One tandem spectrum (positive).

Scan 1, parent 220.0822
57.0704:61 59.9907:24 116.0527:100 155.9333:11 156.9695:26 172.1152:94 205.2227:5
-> Candidate ion formulas, none certain: C9H18NOS2+ (score 0.82, explains 75%). Top candidate: [M+H]+ of C9H17NOS2. If C9H18NOS2+: fragments: 172.1152 C9H18NS+, 116.0527 C5H10NS+, 59.9907 CH2NS+, 57.0704 C4H9+. Observed at 6.8 min.

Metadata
Instrument: Q Exactive
Run type: blank
Dataset: ONR Primary - Rat - fecal
